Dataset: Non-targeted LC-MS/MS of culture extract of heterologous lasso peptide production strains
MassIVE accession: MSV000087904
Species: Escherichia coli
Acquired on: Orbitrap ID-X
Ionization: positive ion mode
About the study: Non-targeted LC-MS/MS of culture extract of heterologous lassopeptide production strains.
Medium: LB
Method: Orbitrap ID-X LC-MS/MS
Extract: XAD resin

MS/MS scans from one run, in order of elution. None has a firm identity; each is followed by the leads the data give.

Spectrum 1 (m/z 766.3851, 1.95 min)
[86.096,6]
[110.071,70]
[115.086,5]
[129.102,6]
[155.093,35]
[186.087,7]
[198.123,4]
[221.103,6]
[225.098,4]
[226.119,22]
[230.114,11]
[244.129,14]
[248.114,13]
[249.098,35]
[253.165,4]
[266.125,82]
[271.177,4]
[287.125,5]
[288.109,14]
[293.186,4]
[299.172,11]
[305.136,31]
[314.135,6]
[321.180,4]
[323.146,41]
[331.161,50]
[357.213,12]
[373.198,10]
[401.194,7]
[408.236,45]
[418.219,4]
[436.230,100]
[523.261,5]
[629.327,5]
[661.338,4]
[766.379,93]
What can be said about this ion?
By mass alone: 155.093 C6H11N4O+, 129.102 C6H13N2O+, 110.071 C5H8N3+, 86.096 C5H12N+. Often a marker: 110.071 (histidine immonium); isomers are possible.

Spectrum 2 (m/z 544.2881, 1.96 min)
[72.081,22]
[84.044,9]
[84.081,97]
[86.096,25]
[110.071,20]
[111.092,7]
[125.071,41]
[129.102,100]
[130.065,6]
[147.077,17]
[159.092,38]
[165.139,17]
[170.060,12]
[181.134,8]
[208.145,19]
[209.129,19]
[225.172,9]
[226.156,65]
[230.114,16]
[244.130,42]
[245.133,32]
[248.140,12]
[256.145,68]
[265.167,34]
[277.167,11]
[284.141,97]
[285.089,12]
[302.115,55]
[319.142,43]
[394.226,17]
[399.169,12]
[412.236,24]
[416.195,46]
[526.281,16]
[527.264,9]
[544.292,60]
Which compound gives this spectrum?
By mass alone: 165.139 C10H17N2+, 159.092 C10H11N2+, 147.077 C5H11N2O3+, 130.065 C9H8N+, 129.102 C6H13N2O+, 125.071 C6H9N2O+, 111.092 C6H11N2+, 110.071 C5H8N3+, 86.096 C5H12N+, 84.081 C5H10N+, 84.044 C4H6NO+, 72.081 C4H10N+. Often a marker: 159.092 (tryptophan immonium), 110.071 (histidine immonium), 86.096 (leucine or isoleucine immonium); isomers are possible. Candidate ion formulas, none certain: C25H42N3O10+ (94% of fragment height).

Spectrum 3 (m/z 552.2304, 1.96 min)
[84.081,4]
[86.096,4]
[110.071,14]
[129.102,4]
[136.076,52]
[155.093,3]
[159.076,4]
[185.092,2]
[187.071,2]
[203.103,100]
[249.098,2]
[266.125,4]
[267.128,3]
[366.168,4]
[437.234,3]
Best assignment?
[M+H]+ of C24H33N5O10; a weak lead is CC(NC(=O)C(N)CC(=O)O)C(=O)NC(Cc1ccc(O)cc1)C(=O)N1CCCC1C(=O)NC(CO)C(=O)O or something close to it.
Annotated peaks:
- 84.081 C5H10N+
- 110.071 C5H8N3+
- 136.076 C8H10NO+
- 159.076 C6H11N2O3+
- 203.103 C8H15N2O4+
Structure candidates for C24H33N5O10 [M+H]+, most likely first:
- CC(NC(=O)C(N)CC(=O)O)C(=O)NC(Cc1ccc(O)cc1)C(=O)N1CCCC1C(=O)NC(CO)C(=O)O 24%
- NCC(=O)NC(CCC(=O)O)C(=O)NC(Cc1ccc(O)cc1)C(=O)N1CCCC1C(=O)NC(CO)C(=O)O (in silico) 3%
- not listed 73%

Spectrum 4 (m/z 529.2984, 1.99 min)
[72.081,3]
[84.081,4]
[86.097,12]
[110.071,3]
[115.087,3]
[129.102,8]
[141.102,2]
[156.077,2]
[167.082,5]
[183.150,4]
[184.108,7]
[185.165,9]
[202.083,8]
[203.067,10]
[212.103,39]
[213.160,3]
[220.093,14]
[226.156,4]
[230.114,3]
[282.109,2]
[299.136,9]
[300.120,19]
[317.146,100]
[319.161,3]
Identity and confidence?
[M+H]+ of C23H40N6O8; a weak lead is CCC(C)C(N)C(=O)NC(C(=O)N1CCCC1C(=O)NC(CC(N)=O)C(=O)NC(CO)C(=O)O)C(C)C or something close to it. Class: Polypeptides.
Annotated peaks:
- 84.081 C5H10N+
- 86.097 C5H12N+
- 129.102 C6H13N2O+
- 167.082 C8H11N2O2+
- 183.150 C10H19N2O+
- 184.108 C8H14N3O2+
- 185.165 C10H21N2O+
- 202.083 C7H12N3O4+
- 212.103 C9H14N3O3+
- 220.093 C7H14N3O5+
- 299.136 C12H19N4O5+
- 300.120 C12H18N3O6+
- 317.146 C12H21N4O6+

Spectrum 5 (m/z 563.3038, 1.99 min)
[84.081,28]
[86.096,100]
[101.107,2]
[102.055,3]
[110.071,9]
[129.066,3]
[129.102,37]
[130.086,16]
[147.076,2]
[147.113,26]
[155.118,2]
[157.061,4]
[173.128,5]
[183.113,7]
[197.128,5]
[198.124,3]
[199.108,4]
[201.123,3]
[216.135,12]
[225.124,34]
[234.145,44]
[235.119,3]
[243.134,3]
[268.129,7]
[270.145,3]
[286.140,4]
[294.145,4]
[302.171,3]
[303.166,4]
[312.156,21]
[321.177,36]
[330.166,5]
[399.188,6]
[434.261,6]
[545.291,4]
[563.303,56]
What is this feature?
By mass alone: 173.128 C8H17N2O2+, 147.113 C6H15N2O2+, 130.086 C6H12NO2+, 129.102 C6H13N2O+, 110.071 C5H8N3+, 86.096 C5H12N+, 84.081 C5H10N+. Often a marker: 86.096 (leucine or isoleucine immonium), 84.081 (lysine or pipecolate immonium); isomers are possible. Candidate ion formulas, none certain: C23H43N6O10+ (100% of fragment height).

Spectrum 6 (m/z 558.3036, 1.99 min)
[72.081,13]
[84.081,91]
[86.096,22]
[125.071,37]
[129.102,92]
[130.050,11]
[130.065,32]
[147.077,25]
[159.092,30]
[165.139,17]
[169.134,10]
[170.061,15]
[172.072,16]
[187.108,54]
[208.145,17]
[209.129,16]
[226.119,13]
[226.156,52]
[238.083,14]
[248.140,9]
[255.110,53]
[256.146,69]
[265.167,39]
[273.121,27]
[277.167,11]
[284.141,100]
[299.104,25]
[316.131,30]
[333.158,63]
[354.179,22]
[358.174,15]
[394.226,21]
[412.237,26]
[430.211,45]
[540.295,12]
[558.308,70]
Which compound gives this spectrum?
By mass alone: 169.134 C9H17N2O+, 165.139 C10H17N2+, 159.092 C10H11N2+, 147.077 C5H11N2O3+, 130.065 C9H8N+, 130.050 C5H8NO3+, 129.102 C6H13N2O+, 125.071 C6H9N2O+, 86.096 C5H12N+, 84.081 C5H10N+, 72.081 C4H10N+. Often a marker: 159.092 (tryptophan immonium), 130.065 (indole methylene), 86.096 (leucine or isoleucine immonium); isomers are possible. Candidate ion formulas, none certain: C26H44N3O10+ (96% of fragment height).

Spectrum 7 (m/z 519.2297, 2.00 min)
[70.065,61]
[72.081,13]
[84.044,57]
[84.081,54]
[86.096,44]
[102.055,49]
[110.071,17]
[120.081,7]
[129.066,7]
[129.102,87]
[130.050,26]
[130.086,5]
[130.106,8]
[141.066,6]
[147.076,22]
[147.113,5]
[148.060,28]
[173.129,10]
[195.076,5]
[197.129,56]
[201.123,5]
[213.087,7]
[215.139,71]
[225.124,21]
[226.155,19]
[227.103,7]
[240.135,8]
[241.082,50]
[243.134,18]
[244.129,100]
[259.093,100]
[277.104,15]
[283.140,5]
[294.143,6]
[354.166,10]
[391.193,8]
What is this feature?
By mass alone: 173.129 C8H17N2O2+, 148.060 C5H10NO4+, 147.113 C6H15N2O2+, 147.076 C5H11N2O3+, 141.066 C6H9N2O2+, 130.086 C6H12NO2+, 130.050 C5H8NO3+, 129.102 C6H13N2O+, 129.066 C5H9N2O2+, 120.081 C8H10N+, 110.071 C5H8N3+, 102.055 C4H8NO2+, 86.096 C5H12N+, 84.081 C5H10N+, 84.044 C4H6NO+, 72.081 C4H10N+, 70.065 C4H8N+. Often a marker: 110.071 (histidine immonium), 86.096 (leucine or isoleucine immonium), 84.081 (lysine or pipecolate immonium); isomers are possible. Candidate ion formulas, none certain: C21H35N4O11+ (97% of fragment height).

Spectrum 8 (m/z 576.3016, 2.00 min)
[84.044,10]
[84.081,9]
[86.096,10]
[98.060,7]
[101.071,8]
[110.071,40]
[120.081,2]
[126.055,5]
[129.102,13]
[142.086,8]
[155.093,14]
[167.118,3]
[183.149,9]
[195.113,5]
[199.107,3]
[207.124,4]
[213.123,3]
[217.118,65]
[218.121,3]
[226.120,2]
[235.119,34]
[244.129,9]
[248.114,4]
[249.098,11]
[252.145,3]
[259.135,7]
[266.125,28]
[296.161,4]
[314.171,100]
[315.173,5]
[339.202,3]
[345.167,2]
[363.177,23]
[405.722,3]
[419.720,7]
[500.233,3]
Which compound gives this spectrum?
Tentative composition C26H43N5NaO8+. This ion alone may not settle the call.
Annotated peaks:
- 84.044 C4H6NO+
- 84.081 C5H10N+
- 86.096 C5H12N+
- 98.060 C5H8NO+
- 101.071 C4H9N2O+
- 110.071 C5H8N3+
- 126.055 C6H8NO2+
- 129.102 C6H13N2O+
- 142.086 C7H12NO2+
- 155.093 C6H11N4O+
- 183.149 C10H19N2O+
- 195.113 C10H15N2O2+
- 217.118 C9H17N2O4+
- 235.119 C11H15N4O2+
- 244.129 C10H18N3O4+
- 248.114 C11H14N5O2+
- 266.125 C11H16N5O3+
- 314.171 C14H24N3O5+
